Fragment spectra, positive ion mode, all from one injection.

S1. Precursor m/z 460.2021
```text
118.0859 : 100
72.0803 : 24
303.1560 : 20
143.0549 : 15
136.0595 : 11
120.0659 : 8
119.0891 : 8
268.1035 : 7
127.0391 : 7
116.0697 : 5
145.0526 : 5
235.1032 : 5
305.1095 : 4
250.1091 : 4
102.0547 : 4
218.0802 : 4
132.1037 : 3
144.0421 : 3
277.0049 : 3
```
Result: By mass alone: 127.0391 C6H7O3+, 120.0659 C4H10NO3+, 118.0859 C5H12NO2+, 116.0697 C5H10NO2+, 72.0803 C4H10N+. No formula scored well. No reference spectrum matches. Retention time: 0.3 min.

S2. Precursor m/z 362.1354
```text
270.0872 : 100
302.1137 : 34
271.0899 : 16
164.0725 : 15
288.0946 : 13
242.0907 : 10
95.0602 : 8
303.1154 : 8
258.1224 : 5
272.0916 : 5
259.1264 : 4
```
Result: Likely formula C17H19N3O6 ([M+H]+, ion C17H20N3O6+). Confidence 0.87. Retention time: 1.1 min.
Fragment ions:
- 302.1137: C15H16N3O4+ loss of C2H4O2
- 270.0872: C14H12N3O3+ loss of C3H8O3
- 258.1224: C14H16N3O2+
- 242.0907: C13H12N3O2+
- 95.0602: C5H7N2+
Ranked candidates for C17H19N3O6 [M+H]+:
- CON=C(C)c1cccc(Oc2nc(OC)cc(OC)n2)c1C(=O)OC: 0.18
- COC(=O)CC1(C(=O)OC)NC(c2cccnc2)C2C(=O)N(C)C(=O)C21: 0.03
- none of these: 0.79

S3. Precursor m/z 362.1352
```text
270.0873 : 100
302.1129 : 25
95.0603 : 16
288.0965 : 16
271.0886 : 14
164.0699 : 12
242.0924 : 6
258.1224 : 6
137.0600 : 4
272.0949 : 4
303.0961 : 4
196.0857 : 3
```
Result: Likely formula C17H19N3O6 ([M+H]+, ion C17H20N3O6+). Confidence 0.86. Retention time: 1.2 min.
Fragment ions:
- 302.1129: C15H16N3O4+ loss of C2H4O2
- 288.0965: C14H14N3O4+ loss of C3H6O2
- 270.0873: C14H12N3O3+ loss of C3H8O3
- 258.1224: C14H16N3O2+
- 242.0924: C13H12N3O2+
- 164.0699: C9H10NO2+
- 137.0600: C8H9O2+
- 95.0603: C5H7N2+
Ranked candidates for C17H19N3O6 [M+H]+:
- CON=C(C)c1cccc(Oc2nc(OC)cc(OC)n2)c1C(=O)OC: 0.18
- COC(=O)CC1(C(=O)OC)NC(c2cccnc2)C2C(=O)N(C)C(=O)C21: 0.03
- none of these: 0.79

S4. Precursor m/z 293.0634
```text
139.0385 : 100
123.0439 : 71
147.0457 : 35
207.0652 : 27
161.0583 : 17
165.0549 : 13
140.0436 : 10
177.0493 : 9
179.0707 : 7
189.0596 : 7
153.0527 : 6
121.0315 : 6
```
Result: Likely formula C12H14O7 ([M+Na]+, ion C12H14NaO7+). This ion alone may not settle the call. Confidence 0.82. Retention time: 3.0 min.
Fragment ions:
- 207.0652: C11H11O4+ loss of CH3NaO3
- 179.0707: C10H11O3+
- 165.0549: C9H9O3+
- 161.0583: C10H9O2+
- 153.0527: C6H10NaO3+
- 139.0385: C7H7O3+
- 123.0439: C7H7O2+

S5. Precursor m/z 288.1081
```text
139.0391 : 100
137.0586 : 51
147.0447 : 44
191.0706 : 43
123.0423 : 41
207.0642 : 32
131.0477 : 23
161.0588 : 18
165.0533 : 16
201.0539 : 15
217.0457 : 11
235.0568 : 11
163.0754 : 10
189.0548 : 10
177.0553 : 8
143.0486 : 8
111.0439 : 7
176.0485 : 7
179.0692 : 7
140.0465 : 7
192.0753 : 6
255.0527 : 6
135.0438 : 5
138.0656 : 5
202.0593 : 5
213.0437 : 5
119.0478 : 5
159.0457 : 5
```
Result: Likely formula C12H14O7 ([M+NH4]+, ion C12H18NO7+). A better scan would help confirm this. Confidence 0.90. Retention time: 3.0 min.
Fragment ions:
- 207.0642: C11H11O4+ loss of CH7NO3
- 191.0706: C11H11O3+ loss of CH7NO4
- 189.0548: C11H9O3+ loss of CH9NO4
- 179.0692: C10H11O3+
- 165.0533: C9H9O3+
- 163.0754: C10H11O2+
- 161.0588: C10H9O2+
- 143.0486: C10H7O+
- 139.0391: C7H7O3+
- 137.0586: C8H9O2+
- 135.0438: C8H7O2+
- 111.0439: C6H7O2+

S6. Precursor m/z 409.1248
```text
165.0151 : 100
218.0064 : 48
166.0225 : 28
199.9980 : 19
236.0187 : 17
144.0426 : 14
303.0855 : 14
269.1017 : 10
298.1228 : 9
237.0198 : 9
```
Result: No formula scored well. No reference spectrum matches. Retention time: 3.1 min.

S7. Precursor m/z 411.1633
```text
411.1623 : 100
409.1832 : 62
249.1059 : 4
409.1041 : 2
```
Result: Tentative composition C18H28NaO9+. A better scan would help confirm this. Retention time: 3.1 min.

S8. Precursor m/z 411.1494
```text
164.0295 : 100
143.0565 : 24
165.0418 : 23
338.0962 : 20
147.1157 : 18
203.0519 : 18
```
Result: By mass alone: 147.1157 C11H15+. Ranked ion formulas (unconfirmed): C21H23N4O3S+, score 0.13. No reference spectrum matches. Retention time: 3.4 min.

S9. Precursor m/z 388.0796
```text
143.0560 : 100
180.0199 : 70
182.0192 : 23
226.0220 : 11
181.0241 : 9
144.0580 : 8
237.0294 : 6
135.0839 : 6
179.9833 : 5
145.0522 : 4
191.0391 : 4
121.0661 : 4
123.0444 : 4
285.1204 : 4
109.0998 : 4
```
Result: No formula scored well. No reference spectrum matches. Retention time: 3.6 min.

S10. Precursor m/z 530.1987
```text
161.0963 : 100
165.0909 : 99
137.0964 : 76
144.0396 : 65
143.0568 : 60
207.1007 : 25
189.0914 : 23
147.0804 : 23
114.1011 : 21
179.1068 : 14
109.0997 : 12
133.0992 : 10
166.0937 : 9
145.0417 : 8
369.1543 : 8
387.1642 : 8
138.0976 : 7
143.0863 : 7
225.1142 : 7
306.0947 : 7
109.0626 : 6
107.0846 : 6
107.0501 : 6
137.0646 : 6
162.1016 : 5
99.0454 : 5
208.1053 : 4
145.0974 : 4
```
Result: By mass alone: 137.0964 C9H13O+, 107.0846 C8H11+. No formula scored well. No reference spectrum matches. Retention time: 3.7 min.

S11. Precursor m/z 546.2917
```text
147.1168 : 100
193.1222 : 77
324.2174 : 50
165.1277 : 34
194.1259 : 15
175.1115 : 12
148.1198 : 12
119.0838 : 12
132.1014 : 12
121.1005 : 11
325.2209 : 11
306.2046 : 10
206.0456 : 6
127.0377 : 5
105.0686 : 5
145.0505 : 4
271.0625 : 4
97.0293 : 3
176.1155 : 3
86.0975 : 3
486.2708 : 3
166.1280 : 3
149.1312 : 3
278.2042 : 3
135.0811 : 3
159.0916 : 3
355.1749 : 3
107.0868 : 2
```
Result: Likely formula C26H43NO11 ([M+H]+, ion C26H44NO11+). Confidence 0.82. Retention time: 4.3 min.
Fragment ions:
- 324.2174: C18H30NO4+
- 306.2046: C18H28NO3+
- 193.1222: C12H17O2+
- 175.1115: C12H15O+
- 165.1277: C11H17O+
- 147.1168: C11H15+
- 132.1014: C6H14NO2+
- 127.0377: C6H7O3+
- 121.1005: C9H13+
- 105.0686: C8H9+

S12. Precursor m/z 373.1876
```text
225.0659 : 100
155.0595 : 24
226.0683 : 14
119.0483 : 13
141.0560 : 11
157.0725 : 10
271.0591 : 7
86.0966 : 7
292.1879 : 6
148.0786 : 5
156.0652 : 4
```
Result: By mass alone: 86.0966 C5H12N+. Ranked ion formulas (unconfirmed): C19H25N4O4+, score 0.37. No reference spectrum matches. Retention time: 4.3 min.

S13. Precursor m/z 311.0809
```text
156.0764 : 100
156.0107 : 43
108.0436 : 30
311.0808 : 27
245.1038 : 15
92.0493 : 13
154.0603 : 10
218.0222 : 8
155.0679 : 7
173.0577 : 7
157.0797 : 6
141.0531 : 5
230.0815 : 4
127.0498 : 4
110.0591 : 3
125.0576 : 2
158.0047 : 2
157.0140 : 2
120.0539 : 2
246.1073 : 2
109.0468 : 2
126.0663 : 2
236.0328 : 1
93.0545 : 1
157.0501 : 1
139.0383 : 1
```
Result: [M+H]+ of C12H14N4O4S, probably Sulfadimethoxine, COc1cc(NS(=O)(=O)c2ccc(N)cc2)nc(OC)n1. Likely class: Benzene and substituted derivatives. Confidence 0.79. Retention time: 4.3 min.
Fragment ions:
- 311.0808: precursor
- 245.1038: C12H13N4O2+ loss of H2O2S
- 218.0222: C6H8N3O4S+ loss of C6H7N
- 156.0764: C6H10N3O2+
- 156.0107: C6H6NO2S+
- 154.0603: C6H8N3O2+
- 108.0436: C6H6NO+
- 92.0493: C6H6N+
Ranked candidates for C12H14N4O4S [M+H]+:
- Sulfadimethoxine, COc1cc(NS(=O)(=O)c2ccc(N)cc2)nc(OC)n1: 0.79
- sulphamoprine, COc1cc(OC)nc(NS(=O)(=O)c2ccc(N)cc2)n1: 0.09
- Sulfadoxine, COc1ncnc(NS(=O)(=O)c2ccc(N)cc2)c1OC: 0.05
- none of these: 0.07

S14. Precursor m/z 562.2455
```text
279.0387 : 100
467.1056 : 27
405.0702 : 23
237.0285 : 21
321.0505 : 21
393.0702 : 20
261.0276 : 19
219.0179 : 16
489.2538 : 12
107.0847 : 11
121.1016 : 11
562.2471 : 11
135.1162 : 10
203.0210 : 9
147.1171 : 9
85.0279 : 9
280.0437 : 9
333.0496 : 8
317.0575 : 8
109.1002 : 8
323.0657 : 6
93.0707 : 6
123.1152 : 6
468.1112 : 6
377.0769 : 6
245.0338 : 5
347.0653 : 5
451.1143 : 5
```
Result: By mass alone: 147.1171 C11H15+, 135.1162 C10H15+, 121.1016 C9H13+, 109.1002 C8H13+, 107.0847 C8H11+, 85.0279 C4H5O2+. No formula scored well. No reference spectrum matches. Retention time: 5.0 min.

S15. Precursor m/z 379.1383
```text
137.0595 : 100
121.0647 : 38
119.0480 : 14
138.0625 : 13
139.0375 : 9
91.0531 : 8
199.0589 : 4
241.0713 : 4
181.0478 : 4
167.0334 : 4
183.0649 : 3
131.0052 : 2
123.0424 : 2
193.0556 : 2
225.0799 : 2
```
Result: Likely formula C19H22O8 ([M+H]+, ion C19H23O8+). Confidence 0.90. Retention time: 5.1 min.
Fragment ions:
- 137.0595: C8H9O2+
- 121.0647: C8H9O+
- 119.0480: C8H7O+
- 91.0531: C7H7+
Ranked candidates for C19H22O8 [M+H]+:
- Oleuropein aglycone, CC=C1C(O)OC=C(C(=O)OC)C1CC(=O)OCCc1ccc(O)c(O)c1: 0.45
- 2-(3,4-Dihydroxyphenylethyl)-6-epi-elenaiate, COC(=O)C1=COC(C)C(C=O)C1CC(=O)OCCc1ccc(O)c(O)c1: 0.10
- oleuropein (aldehyde form), CC(=O)OC1=COC(C)C(C=O)C1CC(=O)OCCc1ccc(O)c(O)c1: 0.04
- COC(=O)CC1C(C(=O)OCCc2ccc(O)c(O)c2)=COC(C)C1C=O: 0.03
- none of these: 0.38

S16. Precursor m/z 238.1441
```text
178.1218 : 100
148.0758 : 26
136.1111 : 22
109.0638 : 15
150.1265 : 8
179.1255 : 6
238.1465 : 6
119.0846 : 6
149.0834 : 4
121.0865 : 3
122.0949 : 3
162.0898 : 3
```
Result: Likely formula C13H19NO3 ([M+H]+, ion C13H20NO3+). Confidence 0.85. Retention time: 5.4 min.
Fragment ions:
- 178.1218: C11H16NO+ loss of C2H4O2
- 150.1265: C10H16N+ loss of C3H4O3
- 148.0758: C9H10NO+ loss of C4H10O2
- 136.1111: C9H14N+
- 119.0846: C9H11+
- 109.0638: C7H9O+

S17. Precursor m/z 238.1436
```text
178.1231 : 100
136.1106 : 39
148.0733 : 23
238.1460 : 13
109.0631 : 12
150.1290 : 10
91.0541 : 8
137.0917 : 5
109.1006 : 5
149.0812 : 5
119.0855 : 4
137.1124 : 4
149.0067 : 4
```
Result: Likely formula C13H19NO3 ([M+H]+, ion C13H20NO3+). A better scan would help confirm this. Confidence 0.83. Retention time: 5.5 min.
Fragment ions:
- 178.1231: C11H16NO+ loss of C2H4O2
- 119.0855: C9H11+
- 109.1006: C8H13+
- 91.0541: C7H7+

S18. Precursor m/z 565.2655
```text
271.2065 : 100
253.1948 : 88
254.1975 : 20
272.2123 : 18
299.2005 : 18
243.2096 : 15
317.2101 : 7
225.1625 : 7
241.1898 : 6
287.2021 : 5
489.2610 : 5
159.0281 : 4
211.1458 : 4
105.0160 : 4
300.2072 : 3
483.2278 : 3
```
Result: Tentative composition C29H41O11+. Retention time: 6.0 min.

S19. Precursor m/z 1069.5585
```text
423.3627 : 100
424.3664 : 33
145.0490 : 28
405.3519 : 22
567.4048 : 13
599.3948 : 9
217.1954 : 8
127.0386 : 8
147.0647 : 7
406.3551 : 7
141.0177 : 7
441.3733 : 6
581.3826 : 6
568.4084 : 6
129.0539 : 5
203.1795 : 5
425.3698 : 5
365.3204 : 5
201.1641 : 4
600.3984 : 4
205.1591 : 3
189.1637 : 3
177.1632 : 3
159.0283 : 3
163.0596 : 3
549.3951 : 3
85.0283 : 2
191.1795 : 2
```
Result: [M+H]+ of C54H84O21; probably Soyasaponin bg, CC1=C(O)C(=O)CC(OC2CC(C)(C)CC3C4=CCC5C6(C)CCC(OC7OC(C(=O)O)C(O)C(O)C7OC7OC(CO)C(O)C(O)C7OC7OC(C)C(O)C(O)C7O)C(C)(CO)C6CCC5(C)C4(C)CCC23C)O1 or a near isomer. Confidence 0.72. Retention time: 6.1 min.
Fragment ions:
- 599.3948: C36H55O7+
- 441.3733: C30H49O2+
- 423.3627: C30H47O+
- 405.3519: C30H45+
- 365.3204: C27H41+
- 217.1954: C16H25+
- 203.1795: C15H23+
- 201.1641: C15H21+
- 147.0647: C6H11O4+
- 145.0490: C6H9O4+
- 141.0177: C6H5O4+
- 129.0539: C6H9O3+
- 127.0386: C6H7O3+
Ranked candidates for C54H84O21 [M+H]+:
- Soyasaponin bg, CC1=C(O)C(=O)CC(OC2CC(C)(C)CC3C4=CCC5C6(C)CCC(OC7OC(C(=O)O)C(O)C(O)C7OC7OC(CO)C(O)C(O)C7OC7OC(C)C(O)C(O)C7O)C(C)(CO)C6CCC5(C)C4(C)CCC23C)O1: 0.72
- none of these: 0.28

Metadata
Source given for the study: food metagenome
Acquired on: maXis
Study design: Untargeted LC-MS/MS metabolomics of a plate of diverse complex food samples from the Global FoodOmics project. Each run is a different food item extracted with ethanol; no treatment comparison is designed.
Preparation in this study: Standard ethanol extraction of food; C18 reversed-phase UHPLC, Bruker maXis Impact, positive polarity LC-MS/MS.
Extract: ethanol
Method: C18 RP-UHPLC, positive polarity, maXis Impact
Material: food
Dataset: GFOP - Food - Plate9 complex
